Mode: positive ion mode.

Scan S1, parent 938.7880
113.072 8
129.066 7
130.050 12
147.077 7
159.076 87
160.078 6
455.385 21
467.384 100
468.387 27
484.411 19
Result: Small ions: 159.076 C6H11N2O3+, 129.066 C5H9N2O2+. No confident formula. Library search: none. Retention 540 s.

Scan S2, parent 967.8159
113.071 7 C5H9N2O+
159.076 73 C6H11N2O3+
160.080 5
309.317 4
423.394 3
467.385 100
468.388 30
469.391 4
484.412 16
485.415 5
Result: Likely formula C27H53N3O4 ([2M+H]+, ion C54H107N6O8+). Another ion of the same compound would help confirm this. Retention 538 s.

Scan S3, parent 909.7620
101.071 6 C4H9N2O+
129.065 51 C5H9N2O2+
130.050 98 C5H8NO3+
147.076 69 C5H11N2O3+
309.315 12 C21H41O+
326.342 11 C21H44NO+
437.373 8 C26H49N2O3+
438.361 8
455.385 100 C26H51N2O4+
456.388 30
Result: Likely formula C26H50N2O4 ([2M+H]+, ion C52H101N4O8+). Another ion of the same compound would help confirm this. Retention 542 s.

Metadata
Acquired on: maXis
Preparation in this study: Fatty acids chemically coupled to amines; crude mixtures analysed by LC-MS/MS on a Bruker maXis Q-ToF in positive mode, Kinetex polar C18 column, water/acetonitrile with 0.1% formic acid gradient.
Method: LC-MS/MS positive mode, maXis Q-ToF
Run type: standard
Material: synthetic N-acyl amide mixture from C21:0 fatty acid
Data set: Synthetic mixtures of acyl amides
Accession: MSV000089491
